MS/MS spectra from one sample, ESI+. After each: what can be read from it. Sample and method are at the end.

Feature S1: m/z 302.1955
(81.0705, 0.08) [C6H9+]
(84.0812, 0.06) [C5H10N+]
(102.0917, 1.00) [C5H12NO+]
(103.0937, 0.04)
(123.1171, 0.43) [C9H15+]
(128.1066, 0.07) [C7H14NO+]
(164.9293, 0.07)
(186.9113, 0.06)
(302.1953, 0.19) [C15H28NO5+ precursor]
Interpretation: Tentatively CC1(C)CC(OC(=O)CCC(=O)O)CC(C)(C)N1CCO (C15H27NO5, [M+H]+). Observed at 0.3 min.
Ranked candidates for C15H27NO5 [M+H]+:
- CC1(C)CC(OC(=O)CCC(=O)O)CC(C)(C)N1CCO, p=0.65
- CC1(C)CC(O)CC(C)(C)N1CCOC(=O)CCC(=O)O, p=0.05
- CCON1C(C)(C)CC(OC(=O)CCC(=O)O)CC1(C)C, p=0.04
- CC(O)N1C(C)(C)CC(OC(=O)CCC(=O)O)CC1(C)C, p=0.03
- none of these, p=0.23

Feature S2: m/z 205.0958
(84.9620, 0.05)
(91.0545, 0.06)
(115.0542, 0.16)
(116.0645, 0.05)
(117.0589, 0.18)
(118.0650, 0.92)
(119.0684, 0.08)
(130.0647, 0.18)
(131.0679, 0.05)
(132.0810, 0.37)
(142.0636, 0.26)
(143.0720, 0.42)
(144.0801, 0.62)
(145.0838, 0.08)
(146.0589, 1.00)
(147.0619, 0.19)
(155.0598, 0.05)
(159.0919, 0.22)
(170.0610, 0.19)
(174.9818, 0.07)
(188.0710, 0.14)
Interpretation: Losses from the precursor: C2H5NO2 to 130.0647. Small ions: 159.0919 C10H11N2+, 144.0801 C10H10N+, 132.0810 C9H10N+, 130.0647 C9H8N+, 118.0650 C8H8N+, 115.0542 C9H7+, 91.0545 C7H7+. Commonly read as 159.0919 (tryptophan immonium), 130.0647 (indole methylene), though other structures fit. Observed at 0.8 min.

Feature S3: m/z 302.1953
(81.0710, 0.13)
(84.0829, 0.06)
(95.0866, 0.04)
(102.0917, 1.00) [C5H12NO+]
(103.0953, 0.06)
(123.1160, 0.40) [C9H15+]
(124.1198, 0.06)
(128.1064, 0.10) [C7H14NO+]
(302.1950, 0.25) [C15H28NO5+ precursor]
Interpretation: Tentatively CC1(C)CC(OC(=O)CCC(=O)O)CC(C)(C)N1CCO (C15H27NO5, [M+H]+). Observed at 0.8 min.
Ranked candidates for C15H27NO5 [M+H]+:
- CC1(C)CC(OC(=O)CCC(=O)O)CC(C)(C)N1CCO, p=0.66
- CC1(C)CC(O)CC(C)(C)N1CCOC(=O)CCC(=O)O, p=0.05
- CCON1C(C)(C)CC(OC(=O)CCC(=O)O)CC1(C)C, p=0.04
- CC(O)N1C(C)(C)CC(OC(=O)CCC(=O)O)CC1(C)C, p=0.03
- none of these, p=0.22

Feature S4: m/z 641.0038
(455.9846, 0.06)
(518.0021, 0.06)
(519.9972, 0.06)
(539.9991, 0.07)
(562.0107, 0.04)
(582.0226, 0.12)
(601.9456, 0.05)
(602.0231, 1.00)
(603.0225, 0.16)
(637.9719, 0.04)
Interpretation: Likely inorganic or metal-containing ion. This scan alone may not settle the call. Observed at 1.1 min.

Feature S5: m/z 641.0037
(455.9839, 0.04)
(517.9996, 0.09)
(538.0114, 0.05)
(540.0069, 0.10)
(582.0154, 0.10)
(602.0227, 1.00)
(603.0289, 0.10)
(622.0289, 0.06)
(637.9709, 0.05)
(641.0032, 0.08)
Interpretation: Likely inorganic or metal-containing ion. This scan alone may not settle the call. Observed at 2.6 min.

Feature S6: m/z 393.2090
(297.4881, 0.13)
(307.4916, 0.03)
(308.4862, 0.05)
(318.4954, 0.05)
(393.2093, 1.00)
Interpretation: Ion formula probably C16H34NaO9+. Another ion of the same compound would help confirm this. Observed at 2.8 min.

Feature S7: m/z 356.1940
(164.1058, 0.08)
(165.1114, 0.02)
(244.1177, 0.03)
(271.1418, 0.37) [C14H20N2NaO2+ loss of C4H7NO]
(272.1422, 0.03)
(356.1940, 1.00) [C18H27N3NaO3+ precursor]
Interpretation: Ion C18H27N3NaO3+, likely [M+Na]+ of C18H27N3O3; structure open. Another ion of the same compound would help confirm this. Observed at 3.0 min.

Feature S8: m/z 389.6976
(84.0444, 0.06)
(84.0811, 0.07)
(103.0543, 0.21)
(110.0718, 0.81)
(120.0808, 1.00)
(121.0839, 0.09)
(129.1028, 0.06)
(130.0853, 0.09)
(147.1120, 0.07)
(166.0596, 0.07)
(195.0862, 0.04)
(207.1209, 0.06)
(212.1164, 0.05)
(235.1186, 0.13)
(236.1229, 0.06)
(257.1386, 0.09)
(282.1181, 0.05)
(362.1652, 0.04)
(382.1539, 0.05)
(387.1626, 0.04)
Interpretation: Small ions: 120.0808 C8H10N+, 103.0543 C8H7+, 84.0811 C5H10N+, 84.0444 C4H6NO+. Commonly read as 120.0808 (phenylalanine immonium), though other structures fit. Observed at 3.0 min.

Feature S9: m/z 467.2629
(84.0809, 0.04) [C5H10N+]
(129.1030, 0.04) [C6H13N2O+]
(190.1228, 0.04) [C12H16NO+]
(297.1576, 0.04) [C16H22N2NaO2+]
(382.2100, 0.48) [C20H29N3NaO3+ loss of C4H7NO]
(383.2127, 0.11)
(467.2628, 1.00) [C24H36N4NaO4+ precursor]
Interpretation: Ion formula probably C24H36N4NaO4+. Observed at 3.3 min.
Ranked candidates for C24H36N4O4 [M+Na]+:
- CCCNC(=O)N(C)CC1Oc2ncc(C3=CCCC3)cc2C(=O)N(C(C)CO)CC1C, p=0.07
- CC(C)NC(=O)N1CCC(CC(=O)O)C(CCN2CC3CC(C2)c2cccc(=O)n2C3)C1, p=0.04
- none of these, p=0.89

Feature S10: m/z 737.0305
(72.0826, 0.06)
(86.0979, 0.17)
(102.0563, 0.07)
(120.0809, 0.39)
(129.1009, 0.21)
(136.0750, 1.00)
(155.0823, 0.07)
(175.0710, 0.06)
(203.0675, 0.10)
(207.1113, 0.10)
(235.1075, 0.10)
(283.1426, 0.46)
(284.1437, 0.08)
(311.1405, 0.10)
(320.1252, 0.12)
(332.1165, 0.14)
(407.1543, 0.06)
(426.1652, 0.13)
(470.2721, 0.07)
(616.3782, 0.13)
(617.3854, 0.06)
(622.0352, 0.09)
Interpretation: Small ions: 120.0809 C8H10N+. Commonly read as 120.0809 (phenylalanine immonium), though other structures fit. Observed at 3.8 min.

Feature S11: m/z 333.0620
(92.0485, 0.04) [C6H6N+]
(108.0442, 0.08) [C6H6NO+]
(120.0533, 0.02) [C4H7N3Na+]
(127.0502, 0.03) [C5H7N2O2+]
(156.0116, 0.09) [C6H6NO2S+]
(156.0762, 0.19) [C6H10N3O2+]
(157.0738, 0.03) [C8H10N2Na+]
(173.0549, 0.03) [C6H9N2O4+]
(177.0519, 0.06) [C8H10NaO3+]
(212.0321, 0.02) [C10H7NNaO3+]
(218.0208, 0.02) [C4H9N3NaO4S+]
(248.0514, 0.03) [C8H9N4NaO4+•]
(249.9989, 0.02)
(306.0603, 0.03)
(311.0775, 0.04)
(312.0857, 0.03)
(333.0622, 1.00) [C12H14N4NaO4S+ precursor]
Interpretation: Likely Sulfadimethoxine, COc1cc(NS(=O)(=O)c2ccc(N)cc2)nc(OC)n1 or a close isomer (C12H14N4O4S, [M+Na]+). Observed at 3.9 min.
Ranked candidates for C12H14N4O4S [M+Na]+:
- Sulfadimethoxine, COc1cc(NS(=O)(=O)c2ccc(N)cc2)nc(OC)n1, p=0.34
- sulphamoprine, COc1cc(OC)nc(NS(=O)(=O)c2ccc(N)cc2)n1, p=0.04
- none of these, p=0.62

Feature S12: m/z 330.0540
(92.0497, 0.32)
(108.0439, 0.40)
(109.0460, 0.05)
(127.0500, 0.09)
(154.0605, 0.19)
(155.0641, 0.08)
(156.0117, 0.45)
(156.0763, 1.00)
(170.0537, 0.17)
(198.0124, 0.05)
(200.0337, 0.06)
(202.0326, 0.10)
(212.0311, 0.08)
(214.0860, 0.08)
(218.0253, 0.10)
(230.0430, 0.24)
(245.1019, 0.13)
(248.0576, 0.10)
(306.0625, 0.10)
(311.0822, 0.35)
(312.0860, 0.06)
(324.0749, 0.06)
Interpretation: Formula candidates: C15H12N3O4S+ (61% of fragment height). If right, neutral C15H11N3O4S, [M+H]+. Under C15H12N3O4S+: fragments: 214.0860 C13H12NO2+, 202.0326 C11H8NOS+, 200.0337 C11H6NO3+, 156.0117 C6H6NO2S+, 127.0500 C5H7N2O2+, 108.0439 C6H6NO+, 92.0497 C6H6N+. Observed at 3.9 min.

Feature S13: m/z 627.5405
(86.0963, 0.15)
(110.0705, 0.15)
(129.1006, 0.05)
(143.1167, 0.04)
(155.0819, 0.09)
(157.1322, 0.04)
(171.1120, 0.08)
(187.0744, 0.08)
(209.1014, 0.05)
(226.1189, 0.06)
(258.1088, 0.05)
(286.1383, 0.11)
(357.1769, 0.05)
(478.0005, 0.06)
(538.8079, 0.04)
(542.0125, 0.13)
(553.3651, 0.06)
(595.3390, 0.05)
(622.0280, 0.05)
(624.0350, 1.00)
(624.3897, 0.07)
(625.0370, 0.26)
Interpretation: Small ions: 155.0819 C7H11N2O2+, 86.0963 C5H12N+. Observed at 3.9 min.

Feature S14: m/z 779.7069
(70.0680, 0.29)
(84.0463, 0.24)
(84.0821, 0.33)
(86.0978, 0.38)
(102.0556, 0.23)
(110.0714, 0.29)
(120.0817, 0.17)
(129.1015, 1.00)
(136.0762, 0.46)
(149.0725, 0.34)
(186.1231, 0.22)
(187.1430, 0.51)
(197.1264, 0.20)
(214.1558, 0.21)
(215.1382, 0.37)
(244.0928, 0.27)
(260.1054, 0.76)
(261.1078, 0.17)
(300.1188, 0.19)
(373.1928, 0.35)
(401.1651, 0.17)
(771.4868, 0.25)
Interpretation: Small ions: 136.0762 C8H10NO+, 110.0714 C5H8N3+. Commonly read as 136.0762 (tyrosine immonium), 110.0714 (histidine immonium), though other structures fit. Observed at 4.0 min.

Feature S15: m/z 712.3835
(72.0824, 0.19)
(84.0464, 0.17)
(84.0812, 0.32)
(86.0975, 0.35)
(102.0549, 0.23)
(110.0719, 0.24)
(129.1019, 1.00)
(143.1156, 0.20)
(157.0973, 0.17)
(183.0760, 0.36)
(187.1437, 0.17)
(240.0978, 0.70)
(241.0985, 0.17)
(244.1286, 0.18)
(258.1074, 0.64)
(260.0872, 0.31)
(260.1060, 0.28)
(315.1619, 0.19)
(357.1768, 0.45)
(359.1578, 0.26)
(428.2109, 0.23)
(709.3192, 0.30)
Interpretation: Small ions: 157.0973 C7H13N2O2+, 129.1019 C6H13N2O+, 102.0549 C4H8NO2+, 84.0812 C5H10N+. Commonly read as 84.0812 (lysine or pipecolate immonium), though other structures fit. Observed at 4.0 min.

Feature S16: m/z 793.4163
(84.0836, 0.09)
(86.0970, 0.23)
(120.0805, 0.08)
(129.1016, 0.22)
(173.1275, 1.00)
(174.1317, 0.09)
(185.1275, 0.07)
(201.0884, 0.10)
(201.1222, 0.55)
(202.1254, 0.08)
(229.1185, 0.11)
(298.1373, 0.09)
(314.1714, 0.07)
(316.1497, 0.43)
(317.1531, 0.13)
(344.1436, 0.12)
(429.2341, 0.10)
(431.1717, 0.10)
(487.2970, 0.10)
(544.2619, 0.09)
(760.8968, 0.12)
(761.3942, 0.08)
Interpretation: Small ions: 120.0805 C8H10N+, 86.0970 C5H12N+. Commonly read as 86.0970 (leucine or isoleucine immonium), though other structures fit. Observed at 4.5 min.

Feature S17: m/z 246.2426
(70.0676, 0.04)
(88.0778, 0.17)
(102.0923, 0.06) [C5H12NO+]
(106.0871, 0.10) [C4H12NO2+]
(180.1721, 0.06)
(228.2325, 0.21) [C14H30NO+ loss of H2O]
(246.2420, 1.00) [C14H32NO2+ precursor]
Interpretation: Ion C14H32NO2+, likely [M+H]+ of C14H31NO2; structure open. This scan alone may not settle the call. Observed at 4.5 min.
Ranked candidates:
- 2-[decyl(2-hydroxyethyl)amino]ethanol, CCCCCCCCCCN(CCO)CCO as [M+H]+, p=0.39
- Myristic acid, CCCCCCCCCCCCCC(=O)O as [M+NH4]+, p=0.06
- none of these, p=0.55

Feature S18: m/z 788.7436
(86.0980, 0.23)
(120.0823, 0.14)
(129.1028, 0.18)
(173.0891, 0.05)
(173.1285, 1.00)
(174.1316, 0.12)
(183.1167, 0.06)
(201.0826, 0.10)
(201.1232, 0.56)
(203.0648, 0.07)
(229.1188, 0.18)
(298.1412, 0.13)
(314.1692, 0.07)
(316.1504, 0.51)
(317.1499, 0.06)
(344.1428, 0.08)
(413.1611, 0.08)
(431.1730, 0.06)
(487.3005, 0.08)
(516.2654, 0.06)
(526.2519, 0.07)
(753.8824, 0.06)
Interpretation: Small ions: 173.1285 C8H17N2O2+, 129.1028 C6H13N2O+. Observed at 4.5 min.

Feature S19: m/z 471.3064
(81.0721, 0.08)
(102.0913, 1.00) [C5H12NO+]
(103.0942, 0.09)
(123.1173, 0.28) [C9H15+]
(124.1225, 0.05)
(128.1072, 0.10) [C7H14NO+]
(184.1691, 0.11) [C11H22NO+]
(471.3073, 0.57) [C24H43N2O7+ precursor]
Interpretation: Ion C24H43N2O7+, likely [M+H]+ of C24H42N2O7; structure open. Observed at 4.7 min.

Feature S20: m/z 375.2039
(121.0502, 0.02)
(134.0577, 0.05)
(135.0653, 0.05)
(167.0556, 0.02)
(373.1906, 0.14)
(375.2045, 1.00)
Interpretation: Composition C22H28N2NaO2+; not identified further. Another ion of the same compound would help confirm this. Observed at 4.7 min.

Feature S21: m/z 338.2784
(116.0713, 0.03) [C5H10NO2+]
(125.1053, 0.02)
(142.0866, 0.06) [C7H12NO2+]
(153.1266, 0.03) [C10H17O+]
(154.1334, 0.05) [C8H16N3+]
(166.1328, 0.07) [C9H16N3+]
(226.1544, 0.49) [C11H20N3O2+]
(227.1548, 0.06)
(228.1967, 0.02)
(338.2795, 1.00) [C19H36N3O2+ precursor]
Interpretation: Ion formula probably C19H36N3O2+. Observed at 4.9 min.

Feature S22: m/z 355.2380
(96.0821, 0.05)
(98.0602, 0.30) [C5H8NO+]
(112.0737, 0.06)
(119.0849, 0.08) [C9H11+]
(124.0756, 1.00) [C7H10NO+]
(125.0781, 0.08)
(129.0704, 0.25) [C10H9+]
(131.0829, 0.09)
(138.0914, 0.09) [C8H12NO+]
(143.0858, 0.13) [C11H11+]
(145.0997, 0.05)
(156.0939, 0.05)
(157.1011, 0.35) [C12H13+]
(159.1167, 0.98) [C12H15+]
(160.1185, 0.05)
(185.1327, 0.85) [C14H17+]
(186.1352, 0.16)
(240.2388, 0.04)
(270.1856, 0.11) [C18H24NO+ loss of C4H7NO]
(355.2408, 0.05) [C22H31N2O2+ precursor]
Interpretation: Ion formula probably C22H31N2O2+. Observed at 5.1 min.

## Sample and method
Source: Mus musculus
Acquired on: impact
Preparation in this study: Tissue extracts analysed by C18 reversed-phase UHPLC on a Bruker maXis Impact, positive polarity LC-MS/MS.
This injection: material: vagina; method: C18 RP-UHPLC positive maXis Impact; treatment: GBS colonization
Tags: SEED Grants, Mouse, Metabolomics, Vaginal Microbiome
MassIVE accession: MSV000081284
